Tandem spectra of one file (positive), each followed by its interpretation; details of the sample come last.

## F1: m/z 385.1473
over 50% | 195.063 [C8H12NaO4+]; 213.074 [C8H14NaO5+]; 281.100 [C12H18NaO6+]; 299.111 [C12H20NaO7+]; 385.147 [C16H26NaO9+ (precursor)]
up to 15% | 109.026; 127.037 [C4H8NaO3+]; 196.067; 214.077; 282.104; 300.114
Interpretation: [M+Na]+ of C16H26O9, probably CC(O)CC(=O)OC(C)CC(=O)OC(C)CC(=O)OC(C)CC(=O)O. Likely class: Carboxylic acids and derivatives. Estimated probability 0.78. tR 9.4 min.
Ranked candidates for C16H26O9 [M+Na]+: CC(O)CC(=O)OC(C)CC(=O)OC(C)CC(=O)OC(C)CC(=O)O, p=0.78; other, p=0.22

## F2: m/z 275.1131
over 50% | 159.065 [C7H11O4+]
15 to 50% | 117.055 [C5H9O3+]
up to 15% | 57.033 [C3H5O+]; 61.028; 145.101; 173.096; 187.112; 201.092; 201.127; 215.106; 215.143; 229.122; 229.159; 247.145; 257.115; 257.152
Interpretation: Ion formula probably C12H19O7+. Estimated probability 0.57. tR 9.2 min.
Ranked candidates for C12H18O7 [M+H]+: 2,3-diacetyloxypropyl 4-oxopentanoate, CC(=O)CCC(=O)OCC(COC(C)=O)OC(C)=O, p=0.09; CC(=O)CCC(=O)OC(COC(C)=O)COC(C)=O (in silico), p=0.08; other, p=0.83

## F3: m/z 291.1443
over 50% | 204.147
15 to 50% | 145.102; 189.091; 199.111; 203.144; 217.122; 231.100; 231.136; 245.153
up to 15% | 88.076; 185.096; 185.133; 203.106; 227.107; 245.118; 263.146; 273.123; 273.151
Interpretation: Ion formula C13H23O7+; adduct and structure open. Another ion of the same compound would help confirm this. Much of the strong signal is not assigned to this ion. tR 9.4 min.

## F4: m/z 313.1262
over 50% | 209.079 [C9H14NaO4+]; 213.074 [C8H14NaO5+]; 313.127 [C13H22NaO7+ (precursor)]
up to 15% | 127.037 [C4H8NaO3+]; 135.081; 211.113; 225.127; 227.088; 239.143; 253.124; 253.158; 267.138; 267.176; 285.149; 295.169
Interpretation: [M+Na]+ of C13H22O7; best candidate, uncertain: COC(=O)CC(C)OC(=O)CC(C)OC(=O)CC(C)O. Estimated probability 0.60. tR 9.3 min.
Ranked candidates for C13H22O7 [M+Na]+: COC(=O)CC(C)OC(=O)CC(C)OC(=O)CC(C)O, p=0.60; other, p=0.40

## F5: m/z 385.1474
over 50% | 195.063 [C8H12NaO4+]; 213.074 [C8H14NaO5+]; 281.100 [C12H18NaO6+]; 299.111 [C12H20NaO7+]; 385.148 [C16H26NaO9+ (precursor)]
up to 15% | 109.026; 127.037 [C4H8NaO3+]; 196.067; 214.077; 282.104; 300.114
Interpretation: [M+Na]+ of C16H26O9, probably CC(O)CC(=O)OC(C)CC(=O)OC(C)CC(=O)OC(C)CC(=O)O. Likely class: Carboxylic acids and derivatives. Estimated probability 0.78. tR 9.6 min.
Ranked candidates for C16H26O9 [M+Na]+: CC(O)CC(=O)OC(C)CC(=O)OC(C)CC(=O)OC(C)CC(=O)O, p=0.78; other, p=0.22

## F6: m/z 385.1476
over 50% | 195.063 [C8H12NaO4+]; 213.074 [C8H14NaO5+]; 281.100 [C12H18NaO6+]; 299.111 [C12H20NaO7+]; 385.148 [C16H26NaO9+ (precursor)]
up to 15% | 109.026; 127.037 [C4H8NaO3+]; 196.066; 214.077; 282.104; 300.114
Interpretation: [M+Na]+ of C16H26O9, probably CC(O)CC(=O)OC(C)CC(=O)OC(C)CC(=O)OC(C)CC(=O)O. Likely class: Carboxylic acids and derivatives. Estimated probability 0.78. tR 9.4 min.
Ranked candidates for C16H26O9 [M+Na]+: CC(O)CC(=O)OC(C)CC(=O)OC(C)CC(=O)OC(C)CC(=O)O, p=0.78; other, p=0.22

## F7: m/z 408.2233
over 50% | 69.033 [C4H5O+]; 87.044 [C4H7O2+]
15 to 50% | 96.081; 105.055 [C4H9O3+]; 155.071 [C8H11O3+]; 173.081 [C8H13O4+]; 191.092 [C8H15O5+]
up to 15% | 93.070 [C7H9+]; 94.066; 95.050 [C6H7O+]; 107.086 [C8H11+]; 119.086 [C9H11+]; 123.081 [C8H11O+]; 135.081 [C9H11O+]; 141.055 [C7H9O3+]; 143.086 [C11H11+]; 147.118 [C11H15+]; 234.149
Interpretation: Ion formula C18H34NO9+; adduct and structure open. A better scan would help confirm this. Estimated probability 0.95. tR 9.6 min.

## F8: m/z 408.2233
over 50% | 69.033 [C4H5O+]; 87.044 [C4H7O2+]
15 to 50% | 96.081; 105.055 [C4H9O3+]; 155.070 [C8H11O3+]; 173.081 [C8H13O4+]; 191.092 [C8H15O5+]; 234.149
up to 15% | 94.065; 107.086 [C8H11+]; 119.085 [C9H11+]; 133.101 [C10H13+]; 145.101 [C11H13+]; 152.071 [C8H10NO2+]; 159.080 [C11H11O+]; 185.132 [C14H17+]; 231.139 [C15H19O2+]; 266.175 [C15H24NO3+]
Interpretation: Ion formula C18H34NO9+; adduct and structure open. Likely class: Carboxylic acids and derivatives. A better scan would help confirm this. Estimated probability 0.92. tR 9.6 min.

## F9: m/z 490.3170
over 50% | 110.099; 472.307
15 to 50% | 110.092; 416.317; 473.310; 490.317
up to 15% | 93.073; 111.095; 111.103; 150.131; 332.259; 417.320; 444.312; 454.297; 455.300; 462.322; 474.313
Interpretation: Likely formula C28H43NO6 ([M+H]+, ion C28H44NO6+). tR 9.6 min.

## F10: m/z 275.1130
over 50% | 159.065 [C7H11O4+]
15 to 50% | 117.055 [C5H9O3+]
up to 15% | 57.033 [C3H5O+]; 61.028; 215.107; 229.121; 247.149; 257.152
Interpretation: Ion formula probably C12H19O7+. Estimated probability 0.57. tR 9.5 min.
Ranked candidates for C12H18O7 [M+H]+: 2,3-diacetyloxypropyl 4-oxopentanoate, CC(=O)CCC(=O)OCC(COC(C)=O)OC(C)=O, p=0.09; CC(=O)CCC(=O)OC(COC(C)=O)COC(C)=O (in silico), p=0.08; other, p=0.83

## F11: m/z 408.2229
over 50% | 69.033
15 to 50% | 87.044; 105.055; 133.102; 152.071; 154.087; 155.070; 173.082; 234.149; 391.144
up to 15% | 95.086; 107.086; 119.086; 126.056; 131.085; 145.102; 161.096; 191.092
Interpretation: Small ions: 155.070 C8H11O3+, 154.087 C8H12NO2+, 152.071 C8H10NO2+, 133.102 C10H13+, 126.056 C6H8NO2+, 107.086 C8H11+, 105.055 C4H9O3+, 95.086 C7H11+, 87.044 C4H7O2+, 69.033 C4H5O+. tR 9.3 min.

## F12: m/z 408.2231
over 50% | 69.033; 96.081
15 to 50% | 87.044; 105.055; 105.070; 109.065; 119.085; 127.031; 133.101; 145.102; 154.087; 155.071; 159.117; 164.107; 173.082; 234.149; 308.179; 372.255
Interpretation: Small ions: 159.117 C12H15+, 155.071 C8H11O3+, 154.087 C8H12NO2+, 145.102 C11H13+, 119.085 C9H11+, 109.065 C7H9O+, 105.070 C8H9+, 105.055 C4H9O3+, 96.081 C6H10N+, 87.044 C4H7O2+, 69.033 C4H5O+. tR 9.5 min.

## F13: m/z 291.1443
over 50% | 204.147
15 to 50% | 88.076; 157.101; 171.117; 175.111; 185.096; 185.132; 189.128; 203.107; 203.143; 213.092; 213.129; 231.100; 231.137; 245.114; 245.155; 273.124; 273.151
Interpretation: Ion formula C13H23O7+; adduct and structure open. Another ion of the same compound would help confirm this. Much of the strong signal is not assigned to this ion. tR 9.3 min.

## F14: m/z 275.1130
over 50% | 159.066 [C7H11O4+]
15 to 50% | 117.055 [C5H9O3+]
up to 15% | 57.033 [C3H5O+]; 61.028; 187.112; 215.105; 229.122; 247.148
Interpretation: Ion formula probably C12H19O7+. Estimated probability 0.57. tR 9.6 min.
Ranked candidates for C12H18O7 [M+H]+: 2,3-diacetyloxypropyl 4-oxopentanoate, CC(=O)CCC(=O)OCC(COC(C)=O)OC(C)=O, p=0.09; CC(=O)CCC(=O)OC(COC(C)=O)COC(C)=O (in silico), p=0.08; other, p=0.83

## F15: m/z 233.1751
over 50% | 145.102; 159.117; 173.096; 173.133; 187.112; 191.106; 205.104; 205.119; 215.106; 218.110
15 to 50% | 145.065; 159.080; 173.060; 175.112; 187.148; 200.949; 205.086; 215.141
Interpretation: Unassigned. tR 9.6 min.

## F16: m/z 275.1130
over 50% | 159.066 [C7H11O4+]
15 to 50% | 57.033 [C3H5O+]; 117.055 [C5H9O3+]
up to 15% | 136.076; 145.101; 173.097; 183.118; 187.111; 201.127; 215.070; 215.106; 215.144; 229.122; 229.159; 247.110; 247.148; 257.114; 257.154
Interpretation: Ion formula probably C12H19O7+. Estimated probability 0.57. tR 9.4 min.
Ranked candidates for C12H18O7 [M+H]+: 2,3-diacetyloxypropyl 4-oxopentanoate, CC(=O)CCC(=O)OCC(COC(C)=O)OC(C)=O, p=0.09; CC(=O)CCC(=O)OC(COC(C)=O)COC(C)=O (in silico), p=0.08; other, p=0.83

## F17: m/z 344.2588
over 50% | 344.259 [C22H34NO2+ (precursor)]
up to 15% | 214.159 [C15H20N+]; 229.183 [C16H23N+•]; 230.187; 280.191
Interpretation: Ion formula probably C22H34NO2+. Estimated probability 0.52. tR 9.7 min.

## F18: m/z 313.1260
over 50% | 209.079 [C9H14NaO4+]; 213.074 [C8H14NaO5+]; 313.127 [C13H22NaO7+ (precursor)]
up to 15% | 127.037 [C4H8NaO3+]; 210.082; 214.077
Interpretation: [M+Na]+ of C13H22O7; best candidate, uncertain: COC(=O)CC(C)OC(=O)CC(C)OC(=O)CC(C)O. Estimated probability 0.61. tR 9.4 min.
Ranked candidates for C13H22O7 [M+Na]+: COC(=O)CC(C)OC(=O)CC(C)OC(=O)CC(C)O, p=0.61; other, p=0.39

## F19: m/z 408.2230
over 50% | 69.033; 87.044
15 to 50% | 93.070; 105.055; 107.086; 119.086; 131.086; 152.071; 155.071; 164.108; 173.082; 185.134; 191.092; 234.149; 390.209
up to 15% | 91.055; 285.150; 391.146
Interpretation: Small ions: 173.082 C9H9N4+, 155.071 C8H11O3+, 152.071 C8H10NO2+, 105.055 C4H9O3+, 93.070 C7H9+, 91.055 C7H7+, 87.044 C4H7O2+, 69.033 C4H5O+. tR 9.3 min.

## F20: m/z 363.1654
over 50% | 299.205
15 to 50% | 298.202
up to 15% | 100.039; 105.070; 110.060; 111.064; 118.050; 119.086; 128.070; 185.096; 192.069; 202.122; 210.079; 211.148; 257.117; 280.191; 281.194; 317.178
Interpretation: Ion formula C16H27O9+; adduct and structure open. A better scan would help confirm this. Much of the strong signal is not assigned to this ion. tR 9.5 min.

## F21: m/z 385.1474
over 50% | 195.063 [C8H12NaO4+]; 213.074 [C8H14NaO5+]; 281.100 [C12H18NaO6+]; 299.111 [C12H20NaO7+]; 385.147 [C16H26NaO9+ (precursor)]
up to 15% | 109.026; 127.037 [C4H8NaO3+]; 196.067; 214.077; 282.103; 300.114
Interpretation: [M+Na]+ of C16H26O9, probably CC(O)CC(=O)OC(C)CC(=O)OC(C)CC(=O)OC(C)CC(=O)O. Likely class: Carboxylic acids and derivatives. Estimated probability 0.78. tR 9.3 min.
Ranked candidates for C16H26O9 [M+Na]+: CC(O)CC(=O)OC(C)CC(=O)OC(C)CC(=O)OC(C)CC(=O)O, p=0.78; other, p=0.22

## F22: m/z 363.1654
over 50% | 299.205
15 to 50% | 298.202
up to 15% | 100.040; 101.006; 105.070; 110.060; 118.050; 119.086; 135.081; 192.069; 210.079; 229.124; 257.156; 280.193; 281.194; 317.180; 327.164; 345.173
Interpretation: Ion formula C16H27O9+; adduct and structure open. A better scan would help confirm this. Much of the strong signal is not assigned to this ion. tR 9.5 min.

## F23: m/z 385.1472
over 50% | 195.063 [C8H12NaO4+]; 213.074 [C8H14NaO5+]; 281.100 [C12H18NaO6+]; 299.111 [C12H20NaO7+]; 385.148 [C16H26NaO9+ (precursor)]
up to 15% | 109.026; 127.037 [C4H8NaO3+]; 196.067; 214.077; 282.104; 300.114
Interpretation: [M+Na]+ of C16H26O9, probably CC(O)CC(=O)OC(C)CC(=O)OC(C)CC(=O)OC(C)CC(=O)O. Likely class: Carboxylic acids and derivatives. Estimated probability 0.78. tR 9.6 min.
Ranked candidates for C16H26O9 [M+Na]+: CC(O)CC(=O)OC(C)CC(=O)OC(C)CC(=O)OC(C)CC(=O)O, p=0.78; other, p=0.22

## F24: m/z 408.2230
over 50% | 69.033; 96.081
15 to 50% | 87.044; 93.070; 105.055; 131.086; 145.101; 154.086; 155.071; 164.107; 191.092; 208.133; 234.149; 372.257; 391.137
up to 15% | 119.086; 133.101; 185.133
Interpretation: Tentative formulas, best first: C18H34NO9+ (score 0.74, explains 87%). Assuming C18H34NO9+: main product ions: 208.133 C12H18NO2+, 191.092 C8H15O5+, 185.133 C14H17+, 164.107 C10H14NO+, 155.071 C8H11O3+, 154.086 C8H12NO2+, 145.101 C11H13+, 133.101 C10H13+, 131.086 C10H11+, 119.086 C9H11+, 105.055 C4H9O3+, 93.070 C7H9+, 87.044 C4H7O2+, 69.033 C4H5O+. tR 9.4 min.

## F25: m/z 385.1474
over 50% | 195.063 [C8H12NaO4+]; 213.074 [C8H14NaO5+]; 281.100 [C12H18NaO6+]; 299.111 [C12H20NaO7+]; 385.147 [C16H26NaO9+ (precursor)]
up to 15% | 109.026; 127.037 [C4H8NaO3+]; 196.067; 214.077; 282.104; 300.114
Interpretation: [M+Na]+ of C16H26O9, probably CC(O)CC(=O)OC(C)CC(=O)OC(C)CC(=O)OC(C)CC(=O)O. Likely class: Carboxylic acids and derivatives. Estimated probability 0.78. tR 9.3 min.
Ranked candidates for C16H26O9 [M+Na]+: CC(O)CC(=O)OC(C)CC(=O)OC(C)CC(=O)OC(C)CC(=O)O, p=0.78; other, p=0.22

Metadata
Source given for the study: environmental samples
Mass spectrometer: Q Exactive
Preparation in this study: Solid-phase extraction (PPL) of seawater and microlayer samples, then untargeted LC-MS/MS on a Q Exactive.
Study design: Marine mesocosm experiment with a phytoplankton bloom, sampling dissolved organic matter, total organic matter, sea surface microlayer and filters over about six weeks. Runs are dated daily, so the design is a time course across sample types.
Setting: seaspray mesocosm
Extract: solid-phase extraction (PPL)
Material: total organic matter
Data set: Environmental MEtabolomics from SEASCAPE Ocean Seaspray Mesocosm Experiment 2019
